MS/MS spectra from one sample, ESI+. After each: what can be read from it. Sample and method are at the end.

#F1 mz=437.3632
95.0862=16.7 <C7H11+>
107.0855=16.9 <C8H11+>
109.1014=22.9 <C8H13+>
121.1008=20.3 <C9H13+>
135.1171=28.2 <C10H15+>
147.1165=29.8 <C11H15+>
149.1323=24.9 <C11H17+>
161.1321=31.5 <C12H17+>
163.1486=28.3 <C12H19+>
175.1479=28.5 <C13H19+>
189.1643=30.0 <C14H21+>
201.1635=28.1 <C15H21+>
203.1798=19.5 <C15H23+>
215.1790=34.9 <C16H23+>
243.2103=19.1
257.2256=22.0
401.3416=100.0 <C27H45O2+ (loss of 2 H2O)>
402.3446=28.8
Assignment: [M+H]+ of C27H48O4; a weak lead is CC(CCCC(CO)CO)C1CCC2C3C(O)CC4CC(O)CCC4(C)C3CCC12C or something close to it. Likely class: Steroids and steroid derivatives. RT = 6.6 min.
Possible structures for C27H48O4 [M+H]+ (probability): 0.26 CC(CCCC(CO)CO)C1CCC2C3C(O)CC4CC(O)CCC4(C)C3CCC12C | 0.74 something else

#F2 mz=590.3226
86.0966=5.2 <C5H12N+>
104.1074=24.9 <C5H14NO+>
105.1102=3.3
146.9817=19.0 <C2H5NaO4P+>
385.2754=3.8
407.2578=4.8 <C27H35O3+>
487.2194=2.6
531.2472=100.0 <C27H41NaO7P+ (loss of C3H9N)>
532.2506=28.9
533.2516=5.3
590.3223=8.6 <precursor>
Assignment: Tentatively the lipid LPC 22:6 (C30H50NO7P, [M+Na]+). RT = 6.6 min

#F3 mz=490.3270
86.0966=4.2 <C5H12N+>
104.1066=23.6 <C5H14NO+>
121.1001=2.0
146.9819=5.5 <C2H5NaO4P+>
184.0723=9.6
387.2238=3.3
429.2377=2.3
431.2536=100.0 <C20H41NaO6P+ (loss of C3H9N)>
432.2558=22.5
433.2597=2.5
487.2903=9.9
488.2893=2.4
490.3250=8.7 <precursor>
Assignment: Tentatively the lipid LPC O-15:0 (C23H50NO6P, [M+Na]+). RT = 6.7 min

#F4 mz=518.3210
81.0704=10.2 <C6H9+>
86.0967=13.3 <C5H12N+>
95.0871=5.7
104.1077=26.2 <C5H14NO+>
109.1007=8.5 <C8H13+>
135.1165=8.7 <C10H15+>
146.9815=100.0 <C2H5NaO4P+>
147.1150=6.5
164.9916=8.2 <C2H7NaO5P+>
184.0732=59.8
207.9972=23.3
239.2351=5.3
261.2227=8.5
313.2736=96.0 <C19H37O3+>
314.2792=27.6
459.2508=73.1
460.2502=18.3
518.3192=15.6 <precursor>
Assignment: Tentatively the lipid LPC 16:0 (C24H50NO7P, [M+Na]+). RT = 6.7 min

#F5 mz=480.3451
86.0971=9.2 <C5H12N+>
104.1072=86.9 <C5H14NO+>
105.1108=6.2
125.0001=26.7 <C2H6O4P+>
166.0625=5.5 <C5H13NO3P+>
176.9924=19.0
184.0727=100.0 <C5H15NO4P+>
185.0760=3.5
195.0026=40.4
211.2054=3.2
269.0387=9.7
285.2423=46.6 <C17H33O3+>
286.2498=7.9
387.1881=10.9
405.2020=6.5
437.2586=3.7
461.2239=4.1
480.3445=43.8 <precursor>
Assignment: Likely formula C24H50NO6P ([M+H]+, ion C24H51NO6P+). Likely class: Glycerophospholipids. RT = 6.7 min

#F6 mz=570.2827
86.0966=4.0
104.1074=19.7 <C5H14NO+>
124.9995=5.1 <C2H6O4P+>
184.0734=100.0 <C5H15NO4P+>
185.0768=6.7
385.2745=4.9 <C25H37O3+>
513.3007=3.3
550.3245=3.1
568.3398=13.5
Assignment: Likely formula C28H44NO9P ([M+H]+, ion C28H45NO9P+). Likely class: Glycerophospholipids. RT = 6.7 min

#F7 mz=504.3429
86.0969=5.0 <C5H12N+>
104.1073=23.5 <C5H14NO+>
105.1120=2.2
146.9817=8.1 <C2H5NaO4P+>
195.0018=2.4
311.2606=2.1
443.2536=11.4
444.2559=3.2
445.2689=100.0 <C21H43NaO6P+ (loss of C3H9N)>
446.2719=24.7
447.2757=4.7
504.3422=10.9 <precursor>
Assignment: Tentatively the lipid LPC O-16:0 (C24H52NO6P, [M+Na]+). RT = 7.0 min

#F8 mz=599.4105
107.0856=48.9 <C8H11+>
119.0842=45.6
121.1014=59.9 <C9H13+>
133.1012=77.9 <C10H13+>
145.1010=44.2 <C11H13+>
157.1013=90.7 <C12H13+>
159.1166=53.2 <C12H15+>
161.0952=65.2
165.0914=75.1 <C10H13O2+>
171.1167=69.5 <C13H15+>
173.1322=51.7 <C13H17+>
183.1155=47.0
195.1160=42.7
197.1326=46.8 <C15H17+>
199.1479=53.6 <C15H19+>
203.1435=52.7 <C14H19O+>
209.1325=50.1 <C16H17+>
221.1520=100.0
Assignment: The ion is C40H55O4+. Likely class: Prenol lipids. RT = 7.1 min

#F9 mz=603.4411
119.0858=12.0 <C9H11+>
121.1011=20.3 <C9H13+>
133.1011=14.2 <C10H13+>
145.1012=13.1 <C11H13+>
151.0755=36.4 <C9H11O2+>
157.1010=10.3 <C12H13+>
159.1175=14.3 <C12H15+>
165.0909=23.1 <C10H13O2+>
171.1166=10.9 <C13H15+>
173.1324=14.3 <C13H17+>
189.1278=12.7 <C13H17O+>
203.1432=15.6 <C14H19O+>
207.1375=20.4 <C13H19O2+>
221.1533=53.6 <C14H21O2+>
287.2006=13.2 <C19H27O2+>
585.4304=20.7 <C40H57O3+ (loss of H2O)>
586.4338=11.1
603.4410=100.0 <precursor>
Assignment: Ion formula probably C40H59O4+. Likely class: Prenol lipids. RT = 7.2 min

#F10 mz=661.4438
95.0879=0.6
98.9842=0.5
109.1016=0.9 <C8H13+>
155.0094=2.4
173.0203=0.5
229.0471=0.7 <C11H10NaO4+>
234.9774=0.9
247.0581=0.9 <C11H12NaO5+>
337.2741=14.6 <C21H37O3+>
338.2769=3.0
349.0042=0.9
569.3701=0.6
643.4337=1.9 <C40H60NaO5+ (loss of H2O)>
644.4420=1.1
659.4284=1.3
661.4435=100.0 <precursor>
Assignment: Ion formula probably C40H62NaO6+. This scan alone may not settle the call. RT = 7.2 min

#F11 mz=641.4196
109.1022=9.1 <C8H13+>
147.1157=5.9
151.0752=5.5 <C9H11O2+>
165.0912=10.6 <C10H13O2+>
171.1156=6.8
173.1304=4.3
183.1189=4.8
185.1317=6.5
203.1417=7.1 <C12H20NaO+>
221.1529=9.8 <C14H21O2+>
225.1291=4.8
313.2761=6.2
327.1949=6.7 <C21H27O3+>
549.3553=11.1 <C33H50NaO5+ (loss of C7H8)>
550.3577=5.5
623.4099=4.1 <C40H56NaO4+ (loss of H2O)>
639.3978=15.4
641.4169=100.0 <precursor>
Assignment: Ion formula probably C40H58NaO5+. Another ion of the same compound would help confirm this. RT = 7.2 min

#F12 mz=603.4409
109.1016=7.9 <C8H13+>
121.1009=14.7 <C9H13+>
133.1016=16.1 <C10H13+>
145.1015=9.1 <C11H13+>
151.0753=16.1 <C9H11O2+>
159.1158=9.9
165.0910=12.4 <C10H13O2+>
167.1075=8.2 <C10H15O2+>
173.1322=10.1 <C13H17+>
185.1326=8.2 <C14H17+>
203.1439=10.3 <C14H19O+>
221.1547=27.5 <C14H21O2+>
270.9845=8.4
287.1998=10.8
585.4300=20.3 <C40H57O3+ (loss of H2O)>
586.4332=7.8
601.2628=100.0
603.4398=46.1 <precursor>
Assignment: Ion formula probably C40H59O4+. Likely class: Prenol lipids. RT = 7.2 min

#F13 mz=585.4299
119.0850=23.3 <C9H11+>
121.1010=30.8 <C9H13+>
133.1011=34.5 <C10H13+>
147.1162=21.6 <C11H15+>
157.1021=19.1 <C12H13+>
159.1162=32.5 <C12H15+>
165.0910=18.6 <C10H13O2+>
171.1160=32.6
173.1320=30.9 <C13H17+>
197.1326=17.4 <C15H17+>
199.1478=19.2 <C15H19+>
203.1413=23.9
209.1349=19.0
221.1527=55.0
312.2091=55.9 <C21H28O2+•>
491.3522=33.0 <C33H47O3+ (loss of C7H10)>
583.4184=24.2
585.4308=100.0 <precursor>
Assignment: Likely formula C40H56O3 ([M+H]+, ion C40H57O3+). Likely class: Prenol lipids. RT = 7.3 min.
Possible structures for C40H56O3 [M+H]+ (probability): 0.16 Antheraxanthin, CC(C=CC=C(C)C=CC1=C(C)CC(O)CC1(C)C)=CC=CC=C(C)C=CC=C(C)C=CC12OC1(C)CC(O)CC2(C)C | 0.08 capsanthin, CC(C=CC=C(C)C=CC(=O)C1(C)CC(O)CC1(C)C)=CC=CC=C(C)C=CC=C(C)C=CC1=C(C)CC(O)CC1(C)C | 0.76 something else

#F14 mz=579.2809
149.0202=2.5
230.9933=7.3
249.0036=9.6
341.0504=5.6 <C9H18NaO10S+>
353.2665=100.0 <C19H38NaO4+>
354.2701=21.2
355.2734=3.0
395.2769=4.0
481.3072=2.0
579.2798=11.8 <precursor>
Assignment: Likely the lipid SQMG 16:0 (C25H48O11S, [M+Na]+). RT = 7.4 min

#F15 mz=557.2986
83.0855=4.6 <C6H11+>
85.1023=5.4
95.0855=12.6 <C7H11+>
97.1022=4.5 <C7H13+>
109.1008=7.8 <C8H13+>
123.1168=10.0 <C9H15+>
137.1324=5.5 <C10H17+>
191.0006=3.9
198.9748=3.5
221.2253=4.1
239.2368=57.7 <C16H31O+>
240.2406=7.7
257.2484=17.6 <C16H33O2+>
275.2562=3.6
313.2733=100.0 <C19H37O3+>
314.2790=23.9
331.2852=6.5 <C19H39O4+>
555.3109=5.1
Assignment: Tentatively the lipid SQMG 16:0 (C25H48O11S, [M+H]+). RT = 7.4 min

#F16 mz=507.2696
81.0685=5.1
104.1069=19.9
134.1046=5.5
146.9830=5.7
176.9927=5.5 <C3H7NaO5P+>
184.0729=16.6 <C9H12O4+•>
195.0034=100.0 <C3H9NaO6P+>
311.2597=9.7
313.2734=36.4 <C19H37O3+>
314.2845=9.5
337.2725=5.0 <C19H38NaO3+>
445.2723=10.4
505.2392=8.6
507.2638=7.9 <precursor>
Assignment: Likely the lipid LPG 16:0 (C22H45O9P, [M+Na]+). RT = 7.4 min

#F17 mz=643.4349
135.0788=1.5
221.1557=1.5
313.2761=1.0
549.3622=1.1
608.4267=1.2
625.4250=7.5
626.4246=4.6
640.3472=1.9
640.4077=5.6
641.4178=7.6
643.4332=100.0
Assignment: The ion is C40H60NaO5+. This scan alone may not settle the call. RT = 7.5 min

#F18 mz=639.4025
151.0752=9.0 <C9H11O2+>
155.0103=26.4
173.0198=9.8
313.2749=100.0 <C19H37O3+>
314.2815=10.8
549.3636=13.5
607.4114=12.3
623.4075=9.4
625.4231=51.9
626.4312=12.5
639.4044=92.9 <precursor>
Assignment: Likely formula C40H56O5 ([M+Na]+, ion C40H56NaO5+). Likely class: Prenol lipids. This scan alone may not settle the call. RT = 7.5 min.
Possible structures for C40H56O5 [M+Na]+ (probability): 0.26 Fucoxanthinol, CC(C=C=C1C(C)(C)CC(O)CC1(C)O)=CC=CC(C)=CC=CC=C(C)C=CC=C(C)C(=O)CC12OC1(C)CC(O)CC2(C)C | 0.03 Allenicmytiloxanthin, CC(C=C=C1C(C)(C)CC(O)CC1(C)O)=CC=CC(C)=CC=CC=C(C)C=CC=C(C)C(O)=CC(=O)C1(C)CC(O)CC1(C)C | 0.71 something else

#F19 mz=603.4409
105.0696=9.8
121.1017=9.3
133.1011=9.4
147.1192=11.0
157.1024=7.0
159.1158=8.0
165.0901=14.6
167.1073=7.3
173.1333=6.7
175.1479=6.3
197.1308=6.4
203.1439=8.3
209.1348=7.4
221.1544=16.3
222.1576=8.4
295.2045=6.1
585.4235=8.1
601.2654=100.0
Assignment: Ion formula probably C40H59O4+. Some main peaks are unassigned, so the spectrum may be mixed. RT = 7.5 min

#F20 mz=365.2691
90.9769=3.9
95.0853=3.9
119.0486=7.1 <C8H7O+>
123.0449=16.5 <C7H7O2+>
127.0385=13.8 <C6H7O3+>
137.0596=15.2 <C8H9O2+>
139.0389=100.0 <C7H7O3+>
140.0412=5.0
151.0370=6.1
153.0175=3.8
153.0556=11.4 <C8H9O3+>
155.0337=72.4 <C7H7O4+>
156.0381=6.3
165.0558=28.2
179.0718=4.3
331.2619=4.8
347.2549=5.1
365.2690=65.5 <precursor>
Assignment: [M+H]+ of C22H36O4; a weak lead is 1-(2,4,6-trihydroxyphenyl)hexadecan-1-one, CCCCCCCCCCCCCCCC(=O)c1c(O)cc(O)cc1O or something close to it. Likely class: Organooxygen compounds. RT = 7.6 min.
Possible structures for C22H36O4 [M+H]+ (probability): 0.42 1-(2,4,6-trihydroxyphenyl)hexadecan-1-one, CCCCCCCCCCCCCCCC(=O)c1c(O)cc(O)cc1O | 0.19 1-(2,3,4-trihydroxyphenyl)hexadecan-1-one, CCCCCCCCCCCCCCCC(=O)c1ccc(O)c(O)c1O | 0.39 something else

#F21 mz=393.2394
81.0704=6.1 <C6H9+>
95.0863=11.2 <C7H11+>
97.1010=4.7 <C7H13+>
98.9845=33.0 <H4O4P+>
155.0102=100.0 <C3H8O5P+>
156.0121=4.3
Assignment: The ion is C19H38O6P+. Likely class: Glycerophospholipids. RT = 7.6 min

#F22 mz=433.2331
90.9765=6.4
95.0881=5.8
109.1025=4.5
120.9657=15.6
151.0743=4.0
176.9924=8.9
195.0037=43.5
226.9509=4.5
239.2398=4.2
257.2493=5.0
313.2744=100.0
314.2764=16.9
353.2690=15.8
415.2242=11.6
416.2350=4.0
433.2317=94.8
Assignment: The ion is C19H39NaO7P+. RT = 7.6 min

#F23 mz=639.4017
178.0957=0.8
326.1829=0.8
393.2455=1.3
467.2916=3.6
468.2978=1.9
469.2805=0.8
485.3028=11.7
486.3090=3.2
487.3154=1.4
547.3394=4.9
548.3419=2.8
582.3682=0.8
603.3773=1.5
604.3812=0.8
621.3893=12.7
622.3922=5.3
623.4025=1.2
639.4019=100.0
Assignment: Likely formula C40H56O5 ([M+Na]+, ion C40H56NaO5+). RT = 7.7 min

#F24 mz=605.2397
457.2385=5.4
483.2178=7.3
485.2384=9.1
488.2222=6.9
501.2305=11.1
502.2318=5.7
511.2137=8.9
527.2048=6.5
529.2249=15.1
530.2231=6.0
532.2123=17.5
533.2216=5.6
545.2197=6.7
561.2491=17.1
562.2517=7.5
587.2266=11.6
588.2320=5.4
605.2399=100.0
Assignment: Likely formula C35H32N4O6 ([M+H]+, ion C35H33N4O6+). RT = 8.1 min

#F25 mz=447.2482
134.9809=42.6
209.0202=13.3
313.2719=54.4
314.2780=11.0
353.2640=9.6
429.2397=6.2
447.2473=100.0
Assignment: Ion formula probably C20H41NaO7P+. This scan alone may not settle the call. RT = 8.4 min

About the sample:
Source: Kyphosus vaigiensis
Acquired on: maXis
Preparation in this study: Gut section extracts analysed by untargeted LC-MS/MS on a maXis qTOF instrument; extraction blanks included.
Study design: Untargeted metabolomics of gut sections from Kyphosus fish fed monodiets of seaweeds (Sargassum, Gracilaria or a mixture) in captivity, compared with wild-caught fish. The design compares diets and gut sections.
Treatment: wild diet
Setting: wild-caught
Material: hindgut
Dataset: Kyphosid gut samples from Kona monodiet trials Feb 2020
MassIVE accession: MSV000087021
